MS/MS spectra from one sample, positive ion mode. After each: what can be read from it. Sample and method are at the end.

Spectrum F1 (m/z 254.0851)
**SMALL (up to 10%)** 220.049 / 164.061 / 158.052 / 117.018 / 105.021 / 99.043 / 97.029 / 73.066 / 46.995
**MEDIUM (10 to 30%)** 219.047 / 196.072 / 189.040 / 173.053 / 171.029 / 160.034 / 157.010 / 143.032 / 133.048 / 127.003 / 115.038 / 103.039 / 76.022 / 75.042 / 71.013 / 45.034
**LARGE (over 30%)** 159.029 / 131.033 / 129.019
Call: Tentative composition C8H16NO8+. Confidence 0.61. Observed at 124 s.
Peak formulas, by exact mass: 189.040 = C7H9O6+ (loss of CH7NO2); 171.029 = C7H7O5+ (loss of CH9NO3); 159.029 = C6H7O5+ (loss of C2H9NO3); 131.033 = C5H7O4+; 127.003 = C5H3O4+; 117.018 = C4H5O4+; 115.038 = C5H7O3+; 103.039 = C4H7O3+; 99.043 = C5H7O2+; 97.029 = C5H5O2+; 71.013 = C3H3O2+; 45.034 = C2H5O+

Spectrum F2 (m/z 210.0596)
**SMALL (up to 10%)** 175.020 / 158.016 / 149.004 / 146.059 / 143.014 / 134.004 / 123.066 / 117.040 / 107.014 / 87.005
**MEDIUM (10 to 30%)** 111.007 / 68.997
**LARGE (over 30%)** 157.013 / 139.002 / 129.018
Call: Likely Citric acid, O=C(O)CC(O)(CC(=O)O)C(=O)O (C6H8O7, [M+NH4]+). Likely class: Carboxylic acids and derivatives. Confidence 0.81. Observed at 124 s.
Candidates for C6H8O7 [M+NH4]+, with the chance of each: Citric acid, O=C(O)CC(O)(CC(=O)O)C(=O)O 81%; none of these 19%
Peak formulas, by exact mass: 157.013 = C6H5O5+ (loss of 2 H2O + NH3); 129.018 = C5H5O4+ (loss of CH7NO3); 123.066 = C4H11O4+ (loss of C2HNO3); 111.007 = C5H3O3+ (loss of CH9NO4); 68.997 = C3HO2+

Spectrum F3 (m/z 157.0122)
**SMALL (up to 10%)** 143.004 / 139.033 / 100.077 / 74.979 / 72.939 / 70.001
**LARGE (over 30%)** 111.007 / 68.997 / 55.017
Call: Ion C6H5O5+, likely [M+H]+ of C6H4O5; structure open. This scan alone may not settle the call. Confidence 0.84. Observed at 125 s.
Candidates for C6H4O5 [M+H]+, with the chance of each: 4-hydroxy-6-oxopyran-2-carboxylic acid, O=C(O)c1cc(O)cc(=O)o1 19%; 2-hydroxy-6-oxopyran-4-carboxylic acid, O=C(O)c1cc(O)oc(=O)c1 8%; none of these 73%
Peak formulas, by exact mass: 111.007 = C5H3O3+ (loss of CH2O2); 68.997 = C3HO2+ (loss of C3H4O3); 55.017 = C3H3O+

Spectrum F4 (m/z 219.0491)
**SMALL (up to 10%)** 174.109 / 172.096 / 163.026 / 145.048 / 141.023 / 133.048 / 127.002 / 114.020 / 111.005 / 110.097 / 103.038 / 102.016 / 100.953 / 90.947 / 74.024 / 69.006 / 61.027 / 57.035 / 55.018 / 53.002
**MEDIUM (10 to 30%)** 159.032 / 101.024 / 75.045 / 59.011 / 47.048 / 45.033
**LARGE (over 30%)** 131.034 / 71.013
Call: The ion is C8H11O7+. This scan alone may not settle the call. Confidence 0.90. Observed at 125 s.
Candidates for C8H10O7 [M+H]+, with the chance of each: O=CCOCC(O)C1OC(=O)C(O)=C1O 7%; dimethyl (2S,3S)-3-hydroxy-5-oxooxolane-2,3-dicarboxylate, COC(=O)C1OC(=O)CC1(O)C(=O)OC (in silico) 3%; none of these 90%
Peak formulas, by exact mass: 133.048 = C5H9O4+ (loss of C3H2O3); 131.034 = C5H7O4+ (loss of C3H4O3); 127.002 = C5H3O4+ (loss of C3H8O3); 103.038 = C4H7O3+; 71.013 = C3H3O2+; 55.018 = C3H3O+; 53.002 = C3HO+; 47.048 = C2H7O+; 45.033 = C2H5O+

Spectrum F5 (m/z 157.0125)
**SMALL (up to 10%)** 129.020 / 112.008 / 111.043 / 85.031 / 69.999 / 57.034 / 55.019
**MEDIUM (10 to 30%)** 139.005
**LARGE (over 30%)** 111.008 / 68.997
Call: Ion C6H5O5+, likely [M+H]+ of C6H4O5; structure open. This scan alone may not settle the call. Confidence 0.84. Observed at 125 s.
Candidates for C6H4O5 [M+H]+, with the chance of each: 4-hydroxy-6-oxopyran-2-carboxylic acid, O=C(O)c1cc(O)cc(=O)o1 19%; 2-hydroxy-6-oxopyran-4-carboxylic acid, O=C(O)c1cc(O)oc(=O)c1 8%; none of these 73%
Peak formulas, by exact mass: 111.008 = C5H3O3+ (loss of CH2O2); 68.997 = C3HO2+ (loss of C3H4O3); 57.034 = C3H5O+ (loss of C3O4)

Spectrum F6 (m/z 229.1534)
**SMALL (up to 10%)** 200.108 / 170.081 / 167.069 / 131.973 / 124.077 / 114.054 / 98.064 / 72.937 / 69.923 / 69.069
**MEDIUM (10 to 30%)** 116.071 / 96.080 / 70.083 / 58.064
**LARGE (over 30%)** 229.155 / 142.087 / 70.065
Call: Ion C11H21N2O3+, likely [M+H]+ of C11H20N2O3; structure open. Likely class: Carboxylic acids and derivatives. Confidence 0.76. Observed at 129 s.
Peak formulas, by exact mass: 229.155 = C11H21N2O3+ precursor; 170.081 = C8H12NO3+ (loss of C3H9N); 116.071 = C5H10NO2+; 114.054 = C5H8NO2+; 96.080 = C6H10N+; 70.065 = C4H8N+; 69.069 = C5H9+

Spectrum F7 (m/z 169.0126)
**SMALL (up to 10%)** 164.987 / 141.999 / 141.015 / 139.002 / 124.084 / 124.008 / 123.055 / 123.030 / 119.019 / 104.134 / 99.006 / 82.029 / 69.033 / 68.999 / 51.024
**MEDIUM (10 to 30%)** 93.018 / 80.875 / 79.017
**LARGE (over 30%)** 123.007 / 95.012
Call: Ion C7H5O5+, likely [M+H]+ of C7H4O5; structure open. This scan alone may not settle the call. Confidence 0.82. Observed at 129 s.
Candidates for C7H4O5 [M+H]+, with the chance of each: 6-hydroxy-3,4-dioxocyclohexa-1,5-diene-1-carboxylic acid, O=C(O)C1=CC(=O)C(=O)C=C1O 9%; O=C(O)c1ccc(O)c2ooc12 8%; 6-formyl-4-oxopyran-2-carboxylic acid, O=Cc1cc(=O)cc(C(=O)O)o1 3%; 3-(2,5-dioxofuran-3-yl)prop-2-enoic acid, O=C(O)C=CC1=CC(=O)OC1=O 3%; none of these 77%
Peak formulas, by exact mass: 95.012 = C5H3O2+ (loss of C2H2O3); 79.017 = C5H3O+ (loss of C2H2O4); 69.033 = C4H5O+ (loss of C3O4); 51.024 = C4H3+

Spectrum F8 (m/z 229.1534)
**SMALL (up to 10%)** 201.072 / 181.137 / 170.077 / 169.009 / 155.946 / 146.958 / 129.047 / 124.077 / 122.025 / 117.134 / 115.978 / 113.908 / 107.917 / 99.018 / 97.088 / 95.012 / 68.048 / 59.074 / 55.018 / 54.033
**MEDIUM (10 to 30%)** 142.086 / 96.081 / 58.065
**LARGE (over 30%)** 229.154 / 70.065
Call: Ion C11H21N2O3+, likely [M+H]+ of C11H20N2O3; structure open. Confidence 0.72. Observed at 129 s.
Peak formulas, by exact mass: 229.154 = C11H21N2O3+ precursor; 142.086 = C7H12NO2+ (loss of C4H9NO); 99.018 = C3H3N2O2+; 96.081 = C6H10N+; 95.012 = C5H3O2+; 70.065 = C4H8N+; 68.048 = C4H6N+; 58.065 = C3H8N+; 55.018 = C3H3O+; 54.033 = C3H4N+

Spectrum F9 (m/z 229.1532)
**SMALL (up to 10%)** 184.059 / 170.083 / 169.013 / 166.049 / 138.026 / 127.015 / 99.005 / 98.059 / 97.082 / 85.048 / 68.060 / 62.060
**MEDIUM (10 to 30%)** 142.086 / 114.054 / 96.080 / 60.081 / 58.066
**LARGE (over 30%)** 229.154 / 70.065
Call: Ion C11H21N2O3+, likely [M+H]+ of C11H20N2O3; structure open. Confidence 0.73. Observed at 130 s.
Peak formulas, by exact mass: 229.154 = C11H21N2O3+ precursor; 142.086 = C7H12NO2+ (loss of C4H9NO); 114.054 = C5H8NO2+; 98.059 = C5H8NO+; 96.080 = C6H10N+; 70.065 = C4H8N+; 62.060 = C2H8NO+; 60.081 = C3H10N+; 58.066 = C3H8N+

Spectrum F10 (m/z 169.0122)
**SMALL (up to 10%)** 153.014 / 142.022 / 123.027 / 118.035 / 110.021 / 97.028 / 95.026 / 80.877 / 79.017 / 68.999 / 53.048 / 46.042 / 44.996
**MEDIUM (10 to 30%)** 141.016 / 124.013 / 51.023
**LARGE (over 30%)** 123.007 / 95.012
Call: Ion C7H5O5+, likely [M+H]+ of C7H4O5; structure open. This scan alone may not settle the call. Confidence 0.87. Observed at 130 s.
Candidates for C7H4O5 [M+H]+, with the chance of each: 3-(2,5-dioxofuran-3-yl)prop-2-enoic acid, O=C(O)C=CC1=CC(=O)OC1=O 12%; 6-hydroxy-3,4-dioxocyclohexa-1,5-diene-1-carboxylic acid, O=C(O)C1=CC(=O)C(=O)C=C1O 6%; O=Cc1cc(C(=O)O)oc(=O)c1 (in silico) 5%; 6-formyl-4-oxopyran-2-carboxylic acid, O=Cc1cc(=O)cc(C(=O)O)o1 4%; none of these 73%
Peak formulas, by exact mass: 97.028 = C5H5O2+ (loss of C2O3); 95.012 = C5H3O2+ (loss of C2H2O3); 79.017 = C5H3O+ (loss of C2H2O4); 51.023 = C4H3+; 44.996 = CHO2+

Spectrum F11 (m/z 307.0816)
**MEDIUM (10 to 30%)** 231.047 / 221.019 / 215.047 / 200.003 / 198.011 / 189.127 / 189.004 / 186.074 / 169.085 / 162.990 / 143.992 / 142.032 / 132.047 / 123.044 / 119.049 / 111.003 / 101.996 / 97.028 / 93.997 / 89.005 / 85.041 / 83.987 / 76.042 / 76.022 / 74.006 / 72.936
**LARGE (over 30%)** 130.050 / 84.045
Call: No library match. No confident formula. Small ions: 130.050 C5H8NO3+, 84.045 C4H6NO+. Often a marker: 84.045 (glutamate or glutamine fragment); isomers are possible. Observed at 132 s.

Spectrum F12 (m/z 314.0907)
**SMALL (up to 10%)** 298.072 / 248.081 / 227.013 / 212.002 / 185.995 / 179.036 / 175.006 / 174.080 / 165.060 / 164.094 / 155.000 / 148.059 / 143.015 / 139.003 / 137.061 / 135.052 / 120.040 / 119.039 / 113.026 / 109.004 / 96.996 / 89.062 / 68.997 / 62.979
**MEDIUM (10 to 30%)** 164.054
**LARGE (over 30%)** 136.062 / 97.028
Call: Tentatively 5'-Deoxy-5'-(methylsulfinyl)adenosine, C[S+]([O-])CC1OC(n2cnc3c(N)ncnc32)C(O)C1O (C11H15N5O4S, [M+H]+). Confidence 0.50. Observed at 134 s.
Candidates for C11H15N5O4S [M+H]+, with the chance of each: 5'-Deoxy-5'-(methylsulfinyl)adenosine, C[S+]([O-])CC1OC(n2cnc3c(N)ncnc32)C(O)C1O 50%; none of these 50%
Peak formulas, by exact mass: 248.081 = C7H14N5O3S+ (loss of C4H2O); 227.013 = C8H7N2O4S+ (loss of C3H9N3); 179.036 = C6H11O4S+; 175.006 = C6H7O4S+; 174.080 = C5H12N5S+; 148.059 = C5H10NO4+; 143.015 = C6H7O2S+; 136.062 = C5H6N5+; 109.004 = C4HN2O2+; 97.028 = C5H5O2+; 96.996 = CH5O3S+; 68.997 = C3HO2+

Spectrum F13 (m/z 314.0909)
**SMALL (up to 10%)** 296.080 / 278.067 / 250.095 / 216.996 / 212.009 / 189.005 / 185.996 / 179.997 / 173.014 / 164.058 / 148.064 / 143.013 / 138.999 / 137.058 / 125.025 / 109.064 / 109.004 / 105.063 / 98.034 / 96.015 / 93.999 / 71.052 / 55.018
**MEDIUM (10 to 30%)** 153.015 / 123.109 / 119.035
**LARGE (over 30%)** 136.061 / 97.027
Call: Tentatively 5'-Deoxy-5'-(methylsulfinyl)adenosine, C[S+]([O-])CC1OC(n2cnc3c(N)ncnc32)C(O)C1O (C11H15N5O4S, [M+H]+). Confidence 0.56. Observed at 135 s.
Candidates for C11H15N5O4S [M+H]+, with the chance of each: 5'-Deoxy-5'-(methylsulfinyl)adenosine, C[S+]([O-])CC1OC(n2cnc3c(N)ncnc32)C(O)C1O 56%; none of these 44%
Peak formulas, by exact mass: 296.080 = C11H14N5O3S+ (loss of H2O); 185.996 = C5H4N3O3S+; 136.061 = C5H6N5+; 119.035 = C5H3N4+; 109.064 = C7H9O+; 98.034 = C3H4N3O+; 97.027 = C5H5O2+; 55.018 = C3H3O+

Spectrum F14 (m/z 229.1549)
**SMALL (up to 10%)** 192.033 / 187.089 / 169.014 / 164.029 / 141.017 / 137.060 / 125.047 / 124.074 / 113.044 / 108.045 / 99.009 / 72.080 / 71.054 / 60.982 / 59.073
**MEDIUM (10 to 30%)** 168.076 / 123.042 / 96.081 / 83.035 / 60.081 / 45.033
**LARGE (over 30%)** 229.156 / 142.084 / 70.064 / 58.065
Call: Tentative composition C11H21N2O3+. Likely class: Carboxylic acids and derivatives. This scan alone may not settle the call. Confidence 0.88. Observed at 135 s.
Candidates for C11H20N2O3 [M]+, with the chance of each: Tmap, CC(C(=O)N1CCCC1C(=O)[O-])[N+](C)(C)C 30%; none of these 70%
Peak formulas, by exact mass: 229.156 = C11H21N2O3+ precursor; 137.060 = C8H9O2+ (loss of C3H12N2O); 124.074 = C7H10NO+; 108.045 = C6H6NO+; 96.081 = C6H10N+; 70.064 = C4H8N+; 60.081 = C3H10N+; 58.065 = C3H8N+; 45.033 = C2H5O+

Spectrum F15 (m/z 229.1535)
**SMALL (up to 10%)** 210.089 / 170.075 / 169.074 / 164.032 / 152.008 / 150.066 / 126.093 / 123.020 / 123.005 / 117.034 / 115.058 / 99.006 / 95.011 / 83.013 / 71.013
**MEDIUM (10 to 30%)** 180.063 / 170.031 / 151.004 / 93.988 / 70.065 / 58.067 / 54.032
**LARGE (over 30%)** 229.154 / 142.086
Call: The ion is C11H21N2O3+. This scan alone may not settle the call. Observed at 136 s.

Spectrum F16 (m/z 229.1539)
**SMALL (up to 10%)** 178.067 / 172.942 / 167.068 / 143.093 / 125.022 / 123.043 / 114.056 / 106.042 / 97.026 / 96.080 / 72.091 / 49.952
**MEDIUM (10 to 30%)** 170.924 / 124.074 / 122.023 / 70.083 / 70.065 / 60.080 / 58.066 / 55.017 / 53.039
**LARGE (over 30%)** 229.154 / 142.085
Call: The ion is C11H21N2O3+. This scan alone may not settle the call. Confidence 0.94. Observed at 136 s.
Candidates for C11H20N2O3 [M]+, with the chance of each: Tmap, CC(C(=O)N1CCCC1C(=O)[O-])[N+](C)(C)C 30%; none of these 70%
Peak formulas, by exact mass: 229.154 = C11H21N2O3+ precursor; 142.085 = C7H12NO2+ (loss of C4H9NO); 125.022 = C6H5O3+; 124.074 = C7H10NO+; 123.043 = C7H7O2+; 122.023 = C6H4NO2+; 96.080 = C6H10N+; 70.065 = C4H8N+; 60.080 = C3H10N+; 58.066 = C3H8N+; 55.017 = C3H3O+; 53.039 = C4H5+

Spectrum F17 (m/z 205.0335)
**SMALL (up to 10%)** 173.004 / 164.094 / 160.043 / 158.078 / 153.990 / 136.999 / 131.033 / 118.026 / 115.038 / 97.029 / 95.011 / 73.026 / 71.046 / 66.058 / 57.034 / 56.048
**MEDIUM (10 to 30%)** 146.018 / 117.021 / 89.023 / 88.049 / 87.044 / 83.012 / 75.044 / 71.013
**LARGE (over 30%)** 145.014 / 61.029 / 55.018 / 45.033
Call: Ion C7H9O7+, likely [M+H]+ of C7H8O7; structure open. Confidence 0.82. Observed at 137 s.
Candidates for C7H8O7 [M+H]+, with the chance of each: COC(=O)C(O)C1COC(=O)C(=O)O1 (in silico) 8%; dimethyl 2-oxo-1,3-dioxolane-4,5-dicarboxylate, COC(=O)C1OC(=O)OC1C(=O)OC 6%; COC(=O)C1OC(=O)C(=O)OC1CO (in silico) 3%; none of these 83%
Peak formulas, by exact mass: 145.014 = C5H5O5+ (loss of C2H4O2); 131.033 = C5H7O4+ (loss of C2H2O3); 115.038 = C5H7O3+ (loss of C2H2O4); 97.029 = C5H5O2+; 89.023 = C3H5O3+; 87.044 = C4H7O2+; 83.012 = C4H3O2+; 75.044 = C3H7O2+; 71.013 = C3H3O2+; 61.029 = C2H5O2+; 57.034 = C3H5O+; 55.018 = C3H3O+; 45.033 = C2H5O+

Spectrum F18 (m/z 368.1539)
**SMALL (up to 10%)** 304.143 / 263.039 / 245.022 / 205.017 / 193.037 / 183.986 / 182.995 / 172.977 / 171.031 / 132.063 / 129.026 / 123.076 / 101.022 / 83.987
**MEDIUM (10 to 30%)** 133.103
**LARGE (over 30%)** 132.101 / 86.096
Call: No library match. No confident formula. Small ions: 101.022 C4H5O3+, 86.096 C5H12N+. Often a marker: 86.096 (leucine or isoleucine immonium); isomers are possible. Observed at 137 s.

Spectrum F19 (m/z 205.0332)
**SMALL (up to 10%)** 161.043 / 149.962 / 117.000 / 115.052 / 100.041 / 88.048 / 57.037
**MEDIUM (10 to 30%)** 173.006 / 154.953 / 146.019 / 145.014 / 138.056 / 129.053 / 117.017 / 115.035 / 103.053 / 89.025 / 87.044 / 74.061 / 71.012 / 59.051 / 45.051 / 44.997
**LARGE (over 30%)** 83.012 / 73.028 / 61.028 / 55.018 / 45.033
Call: Ion C7H9O7+, likely [M+H]+ of C7H8O7; structure open. Confidence 0.82. Observed at 138 s.
Candidates for C7H8O7 [M+H]+, with the chance of each: COC(=O)C(O)C1COC(=O)C(=O)O1 (in silico) 8%; dimethyl 2-oxo-1,3-dioxolane-4,5-dicarboxylate, COC(=O)C1OC(=O)OC1C(=O)OC 6%; COC(=O)C1OC(=O)C(=O)OC1CO (in silico) 3%; none of these 83%
Peak formulas, by exact mass: 87.044 = C4H7O2+; 83.012 = C4H3O2+; 73.028 = C3H5O2+; 71.012 = C3H3O2+; 61.028 = C2H5O2+; 55.018 = C3H3O+; 45.033 = C2H5O+; 44.997 = CHO2+

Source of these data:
Species: Nepenthes x ventrata
MS platform: Bruker Daltonics maXis series
Treatment: fed Drosophila melanogaster
Material: leaf blade
Extract: polar (methanol buffer)
Method: concentrated injection, positive mode
Time: 72 h
Data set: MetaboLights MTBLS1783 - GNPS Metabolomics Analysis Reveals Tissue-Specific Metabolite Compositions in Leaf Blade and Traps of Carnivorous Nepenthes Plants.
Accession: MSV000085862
